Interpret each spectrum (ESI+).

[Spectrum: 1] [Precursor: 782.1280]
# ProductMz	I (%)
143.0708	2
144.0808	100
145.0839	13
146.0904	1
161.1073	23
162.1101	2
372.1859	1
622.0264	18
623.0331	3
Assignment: By mass alone: 161.1073 C10H13N2+, 144.0808 C10H10N+. Elutes at 3.0 min.

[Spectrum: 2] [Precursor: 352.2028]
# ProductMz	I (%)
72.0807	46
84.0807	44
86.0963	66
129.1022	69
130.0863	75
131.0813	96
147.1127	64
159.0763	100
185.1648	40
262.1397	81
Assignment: By mass alone: 159.0763 C6H11N2O3+, 147.1127 C6H15N2O2+, 131.0813 C5H11N2O2+, 130.0863 C6H12NO2+, 129.1022 C6H13N2O+, 86.0963 C5H12N+, 84.0807 C5H10N+, 72.0807 C4H10N+. Commonly read as 86.0963 (leucine or isoleucine immonium), 84.0807 (lysine or pipecolate immonium), though other structures fit. Elutes at 3.0 min.

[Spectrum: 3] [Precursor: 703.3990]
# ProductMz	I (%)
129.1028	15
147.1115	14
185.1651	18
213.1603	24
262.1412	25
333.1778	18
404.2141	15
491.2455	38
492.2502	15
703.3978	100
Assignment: C30H55N8O11+; most likely C30H54N8O11 as [M+H]+. No structure assigned. Likely class: Carboxylic acids and derivatives. (p = 0.88). Elutes at 3.0 min.
Peak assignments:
129.1028 C6H13N2O+
185.1651 C10H21N2O+
213.1603 C11H21N2O2+
262.1412 C11H16N7O+
491.2455 C19H35N6O9+
703.3978 precursor
Ranked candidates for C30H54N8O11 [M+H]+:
8% CC(C)CC(NC(=O)C(N)C(C)C)C(=O)NC(CO)C(=O)NC(C)C(=O)NC(C)C(=O)NC(CC(=O)O)C(=O)NC(CCCCN)C(=O)O (in silico)
6% CCC(C)C(NC(=O)C(N)C(C)C)C(=O)NC(CO)C(=O)NC(C)C(=O)NC(C)C(=O)NC(CC(=O)O)C(=O)NC(CCCCN)C(=O)O (in silico)
86% none of these

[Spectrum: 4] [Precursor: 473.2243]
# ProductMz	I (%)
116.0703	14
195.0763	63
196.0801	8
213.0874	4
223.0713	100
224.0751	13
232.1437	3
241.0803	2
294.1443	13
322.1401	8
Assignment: Best ion formula, uncertain: C20H33N4O9+. This ion alone may not settle the call. (p = 0.58). Elutes at 3.1 min.
Peak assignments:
116.0703 C5H10NO2+
195.0763 C9H11N2O3+
223.0713 C10H11N2O4+
294.1443 C14H20N3O4+
322.1401 C15H20N3O5+

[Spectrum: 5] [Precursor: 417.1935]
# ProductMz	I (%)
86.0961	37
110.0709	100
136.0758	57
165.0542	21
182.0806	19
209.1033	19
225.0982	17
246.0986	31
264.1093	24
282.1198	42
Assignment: By mass alone: 136.0758 C8H10NO+, 110.0709 C5H8N3+, 86.0961 C5H12N+. Commonly read as 136.0758 (tyrosine immonium), 110.0709 (histidine immonium), 86.0961 (leucine or isoleucine immonium), though other structures fit. Elutes at 3.1 min.

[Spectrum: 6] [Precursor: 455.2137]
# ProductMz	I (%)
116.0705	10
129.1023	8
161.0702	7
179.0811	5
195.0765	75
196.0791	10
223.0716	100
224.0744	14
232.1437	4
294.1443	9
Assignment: Best ion formula, uncertain: C20H31N4O8+. This spectrum alone may not be enough to confirm it. (p = 0.66). Elutes at 3.1 min.
Peak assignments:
116.0705 C5H10NO2+
129.1023 C6H13N2O+
161.0702 C9H9N2O+
179.0811 C9H11N2O2+
195.0765 C9H11N2O3+
223.0716 C10H11N2O4+
232.1437 C13H18N3O+
294.1443 C14H20N3O4+
Ranked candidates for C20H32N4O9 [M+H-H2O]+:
12% CC(C)C(NC(=O)C1CCCN1C(=O)C(CCC(=O)O)NC(=O)C(N)CCC(=O)O)C(=O)O (in silico)
88% none of these

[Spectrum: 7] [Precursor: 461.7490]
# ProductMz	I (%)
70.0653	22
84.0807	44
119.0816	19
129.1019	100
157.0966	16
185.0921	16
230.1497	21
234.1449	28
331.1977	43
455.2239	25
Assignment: By mass alone: 119.0816 C4H11N2O2+, 84.0807 C5H10N+, 70.0653 C4H8N+. Commonly read as 84.0807 (lysine or pipecolate immonium), 70.0653 (proline immonium), though other structures fit. Elutes at 3.1 min.

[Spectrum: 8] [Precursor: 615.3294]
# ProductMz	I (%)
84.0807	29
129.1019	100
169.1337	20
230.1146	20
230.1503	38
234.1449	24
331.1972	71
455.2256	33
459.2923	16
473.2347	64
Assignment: By mass alone: 169.1337 C9H17N2O+, 84.0807 C5H10N+. Commonly read as 84.0807 (lysine or pipecolate immonium), though other structures fit. Elutes at 3.2 min.

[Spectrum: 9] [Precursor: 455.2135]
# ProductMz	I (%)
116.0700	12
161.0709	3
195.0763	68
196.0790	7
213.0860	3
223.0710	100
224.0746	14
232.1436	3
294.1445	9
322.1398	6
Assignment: Formula candidates: C20H31N4O8+, score 0.14. By mass alone: 116.0700 C5H10NO2+. Elutes at 3.2 min.

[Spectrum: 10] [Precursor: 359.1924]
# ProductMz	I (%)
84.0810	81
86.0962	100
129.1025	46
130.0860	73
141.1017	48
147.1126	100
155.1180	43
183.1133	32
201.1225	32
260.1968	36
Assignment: C15H27N4O6+; most likely C15H26N4O6 as [M+H]+. No structure assigned. This scan alone may not settle the call. (p = 0.84). Elutes at 3.3 min.
Peak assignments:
84.0810 C5H10N+
86.0962 C5H12N+
129.1025 C6H13N2O+
130.0860 C6H12NO2+
141.1017 C7H13N2O+
147.1126 C6H15N2O2+
155.1180 C8H15N2O+
183.1133 C9H15N2O2+
260.1968 C12H26N3O3+ (loss of C3HNO3)

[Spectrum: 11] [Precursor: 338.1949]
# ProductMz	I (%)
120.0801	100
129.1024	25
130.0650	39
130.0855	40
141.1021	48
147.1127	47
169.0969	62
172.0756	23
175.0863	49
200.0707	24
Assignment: By mass alone: 147.1127 C6H15N2O2+, 130.0650 C9H8N+, 129.1024 C6H13N2O+, 120.0801 C8H10N+. Commonly read as 130.0650 (indole methylene), 120.0801 (phenylalanine immonium), though other structures fit. Elutes at 3.4 min.

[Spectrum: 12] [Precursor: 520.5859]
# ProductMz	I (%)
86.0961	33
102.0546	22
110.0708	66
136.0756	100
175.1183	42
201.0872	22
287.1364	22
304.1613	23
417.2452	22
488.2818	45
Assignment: By mass alone: 110.0708 C5H8N3+, 102.0546 C4H8NO2+, 86.0961 C5H12N+. Commonly read as 110.0708 (histidine immonium), 86.0961 (leucine or isoleucine immonium), though other structures fit. Elutes at 3.4 min.

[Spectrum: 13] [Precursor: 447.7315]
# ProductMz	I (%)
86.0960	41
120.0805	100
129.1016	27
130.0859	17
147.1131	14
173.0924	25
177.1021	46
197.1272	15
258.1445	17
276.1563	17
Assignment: By mass alone: 173.0924 C7H13N2O3+, 147.1131 C6H15N2O2+, 120.0805 C8H10N+, 86.0960 C5H12N+. Commonly read as 120.0805 (phenylalanine immonium), 86.0960 (leucine or isoleucine immonium), though other structures fit. Elutes at 3.6 min.

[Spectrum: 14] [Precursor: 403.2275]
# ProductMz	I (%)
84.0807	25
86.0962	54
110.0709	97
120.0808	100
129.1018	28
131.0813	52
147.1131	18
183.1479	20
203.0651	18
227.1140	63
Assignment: By mass alone: 147.1131 C6H15N2O2+, 131.0813 C5H11N2O2+, 120.0808 C8H10N+, 110.0709 C5H8N3+, 86.0962 C5H12N+, 84.0807 C5H10N+. Commonly read as 120.0808 (phenylalanine immonium), 110.0709 (histidine immonium), 86.0962 (leucine or isoleucine immonium), though other structures fit. Elutes at 3.6 min.

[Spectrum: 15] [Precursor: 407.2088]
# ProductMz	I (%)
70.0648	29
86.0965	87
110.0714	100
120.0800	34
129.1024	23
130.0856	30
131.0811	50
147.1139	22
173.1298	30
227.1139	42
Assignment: By mass alone: 131.0811 C5H11N2O2+, 129.1024 C6H13N2O+, 110.0714 C5H8N3+, 86.0965 C5H12N+, 70.0648 C4H8N+. Commonly read as 110.0714 (histidine immonium), 86.0965 (leucine or isoleucine immonium), 70.0648 (proline immonium), though other structures fit. Elutes at 3.6 min.

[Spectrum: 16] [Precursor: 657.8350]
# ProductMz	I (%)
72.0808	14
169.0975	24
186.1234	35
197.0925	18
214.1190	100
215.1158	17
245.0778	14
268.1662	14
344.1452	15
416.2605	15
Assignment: By mass alone: 169.0975 C8H13N2O2+, 72.0808 C4H10N+. Elutes at 3.7 min.

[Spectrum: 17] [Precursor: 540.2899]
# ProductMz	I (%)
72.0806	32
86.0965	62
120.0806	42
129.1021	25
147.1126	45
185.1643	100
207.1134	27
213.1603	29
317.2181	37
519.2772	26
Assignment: By mass alone: 147.1126 C6H15N2O2+, 120.0806 C8H10N+, 86.0965 C5H12N+, 72.0806 C4H10N+. Commonly read as 120.0806 (phenylalanine immonium), though other structures fit. Elutes at 3.7 min.

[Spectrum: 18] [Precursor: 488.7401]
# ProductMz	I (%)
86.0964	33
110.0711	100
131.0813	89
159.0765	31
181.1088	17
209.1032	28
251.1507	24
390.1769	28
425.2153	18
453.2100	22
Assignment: By mass alone: 159.0765 C6H11N2O3+, 131.0813 C5H11N2O2+, 110.0711 C5H8N3+, 86.0964 C5H12N+. Commonly read as 110.0711 (histidine immonium), 86.0964 (leucine or isoleucine immonium), though other structures fit. Elutes at 3.8 min.

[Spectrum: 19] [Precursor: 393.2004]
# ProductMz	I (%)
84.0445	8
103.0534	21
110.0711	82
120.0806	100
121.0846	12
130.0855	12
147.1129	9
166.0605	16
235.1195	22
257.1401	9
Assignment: Formula candidates: C19H26N6NaO2+, score 0.35. By mass alone: 147.1129 C6H15N2O2+, 120.0806 C8H10N+, 110.0711 C5H8N3+, 84.0445 C4H6NO+. Commonly read as 120.0806 (phenylalanine immonium), 110.0711 (histidine immonium), though other structures fit. Elutes at 3.8 min.

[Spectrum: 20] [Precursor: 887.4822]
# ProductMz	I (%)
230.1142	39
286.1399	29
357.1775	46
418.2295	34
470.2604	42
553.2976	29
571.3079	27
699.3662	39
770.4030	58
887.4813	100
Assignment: Best ion formula, uncertain: C38H67N10O14+. (p = 0.69). Elutes at 3.8 min.
Peak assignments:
770.4030 C33H56N9O12+
887.4813 precursor

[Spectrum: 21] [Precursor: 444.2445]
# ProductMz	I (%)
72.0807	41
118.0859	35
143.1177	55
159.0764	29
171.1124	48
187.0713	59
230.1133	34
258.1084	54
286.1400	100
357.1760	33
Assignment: Best ion formula, uncertain: C18H38NO11+. This spectrum alone may not be enough to confirm it. Much of the strong signal is not assigned to this ion. Elutes at 3.8 min.

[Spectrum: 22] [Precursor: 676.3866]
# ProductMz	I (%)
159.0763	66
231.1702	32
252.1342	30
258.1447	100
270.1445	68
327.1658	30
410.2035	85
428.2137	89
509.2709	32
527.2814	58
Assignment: Best ion formula, uncertain: C29H54N7O11+. (p = 0.69). Elutes at 3.8 min.
Peak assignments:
159.0763 C6H11N2O3+
231.1702 C11H23N2O3+
252.1342 C12H18N3O3+
258.1447 C11H20N3O4+
270.1445 C12H20N3O4+
509.2709 C22H41N2O11+
527.2814 C23H39N6O8+

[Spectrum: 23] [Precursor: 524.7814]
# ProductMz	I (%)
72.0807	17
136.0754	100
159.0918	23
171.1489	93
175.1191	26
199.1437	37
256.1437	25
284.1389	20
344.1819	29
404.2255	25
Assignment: By mass alone: 159.0918 C10H11N2+, 72.0807 C4H10N+. Commonly read as 159.0918 (tryptophan immonium), though other structures fit. Elutes at 3.8 min.

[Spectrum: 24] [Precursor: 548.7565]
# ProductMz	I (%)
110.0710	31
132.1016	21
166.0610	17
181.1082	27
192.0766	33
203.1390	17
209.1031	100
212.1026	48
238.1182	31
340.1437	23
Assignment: By mass alone: 110.0710 C5H8N3+. Commonly read as 110.0710 (histidine immonium), though other structures fit. Elutes at 3.9 min.

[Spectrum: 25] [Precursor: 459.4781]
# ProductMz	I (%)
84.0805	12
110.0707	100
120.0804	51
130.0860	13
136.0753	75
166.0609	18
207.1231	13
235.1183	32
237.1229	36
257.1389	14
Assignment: By mass alone: 120.0804 C8H10N+, 110.0707 C5H8N3+, 84.0805 C5H10N+. Commonly read as 120.0804 (phenylalanine immonium), 110.0707 (histidine immonium), though other structures fit. Elutes at 3.9 min.

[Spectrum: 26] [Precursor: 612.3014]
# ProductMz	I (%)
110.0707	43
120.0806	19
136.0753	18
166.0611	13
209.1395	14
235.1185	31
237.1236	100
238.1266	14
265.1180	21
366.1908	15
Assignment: By mass alone: 120.0806 C8H10N+, 110.0707 C5H8N3+. Commonly read as 120.0806 (phenylalanine immonium), 110.0707 (histidine immonium), though other structures fit. Elutes at 3.9 min.

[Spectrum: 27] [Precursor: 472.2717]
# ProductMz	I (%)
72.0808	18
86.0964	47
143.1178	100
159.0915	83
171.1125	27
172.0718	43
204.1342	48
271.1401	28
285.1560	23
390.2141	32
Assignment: By mass alone: 159.0915 C10H11N2+, 143.1178 C7H15N2O+, 86.0964 C5H12N+, 72.0808 C4H10N+. Commonly read as 159.0915 (tryptophan immonium), 86.0964 (leucine or isoleucine immonium), though other structures fit. Elutes at 4.0 min.

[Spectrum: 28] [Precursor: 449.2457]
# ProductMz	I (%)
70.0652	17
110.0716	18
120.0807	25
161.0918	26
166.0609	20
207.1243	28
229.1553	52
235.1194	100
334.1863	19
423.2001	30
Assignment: Probably not a sample metabolite as such: magnesium adduct ion, MgC17H37N4O8+. (p = 0.81). Elutes at 4.0 min.

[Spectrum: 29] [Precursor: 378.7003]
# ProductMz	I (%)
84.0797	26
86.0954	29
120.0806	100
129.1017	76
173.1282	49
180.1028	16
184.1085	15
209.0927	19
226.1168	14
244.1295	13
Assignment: By mass alone: 120.0806 C8H10N+. Commonly read as 120.0806 (phenylalanine immonium), though other structures fit. Elutes at 4.1 min.

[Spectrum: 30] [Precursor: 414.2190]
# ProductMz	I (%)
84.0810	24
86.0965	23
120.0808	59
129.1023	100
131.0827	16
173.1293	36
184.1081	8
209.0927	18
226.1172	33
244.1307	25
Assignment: By mass alone: 129.1023 C6H13N2O+, 120.0808 C8H10N+, 86.0965 C5H12N+, 84.0810 C5H10N+. Commonly read as 120.0808 (phenylalanine immonium), 86.0965 (leucine or isoleucine immonium), 84.0810 (lysine or pipecolate immonium), though other structures fit. Elutes at 4.1 min.

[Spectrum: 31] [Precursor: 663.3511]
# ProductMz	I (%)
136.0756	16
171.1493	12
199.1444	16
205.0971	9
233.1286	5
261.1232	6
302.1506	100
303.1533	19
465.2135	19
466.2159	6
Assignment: Likely Tynorphin, CC(C)C(N)C(=O)NC(C(=O)NC(Cc1ccc(O)cc1)C(=O)N1CCCC1C(=O)NC(Cc1c[nH]c2ccccc12)C(=O)O)C(C)C or a close isomer (C35H46N6O7, [M+H]+). Likely class: Polypeptides. (p = 0.76). Elutes at 4.2 min.
Peak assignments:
136.0756 C8H10NO+
171.1493 C9H19N2O+
199.1444 C10H19N2O2+
205.0971 C11H13N2O2+
233.1286 C13H17N2O2+
261.1232 C14H17N2O3+
302.1506 C16H20N3O3+
465.2135 C25H29N4O5+
Ranked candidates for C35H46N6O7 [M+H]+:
76% Tynorphin, CC(C)C(N)C(=O)NC(C(=O)NC(Cc1ccc(O)cc1)C(=O)N1CCCC1C(=O)NC(Cc1c[nH]c2ccccc12)C(=O)O)C(C)C
24% none of these

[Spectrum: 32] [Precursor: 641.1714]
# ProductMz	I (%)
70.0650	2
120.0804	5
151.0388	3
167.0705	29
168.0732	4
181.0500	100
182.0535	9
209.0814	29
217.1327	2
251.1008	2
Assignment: Best ion formula, uncertain: C28H33O17+. (p = 0.67). Elutes at 4.2 min.
Peak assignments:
167.0705 C9H11O3+
181.0500 C9H9O4+
209.0814 C11H13O4+

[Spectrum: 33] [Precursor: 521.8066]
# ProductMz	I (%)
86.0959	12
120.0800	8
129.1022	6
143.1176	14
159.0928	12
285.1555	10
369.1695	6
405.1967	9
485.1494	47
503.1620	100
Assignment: By mass alone: 129.1022 C6H13N2O+, 86.0959 C5H12N+. Elutes at 4.3 min.

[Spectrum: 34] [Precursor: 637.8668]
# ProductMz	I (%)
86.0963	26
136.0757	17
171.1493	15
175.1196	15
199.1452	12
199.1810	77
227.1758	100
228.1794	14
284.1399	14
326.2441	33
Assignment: By mass alone: 171.1493 C9H19N2O+, 136.0757 C8H10NO+, 86.0963 C5H12N+. Commonly read as 136.0757 (tyrosine immonium), 86.0963 (leucine or isoleucine immonium), though other structures fit. Elutes at 4.3 min.

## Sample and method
Sample origin: Acinonyx jubatus
Acquired on: maXis
Material: feces
Method: C18 positive ESI maXis
Health: healthy
Project: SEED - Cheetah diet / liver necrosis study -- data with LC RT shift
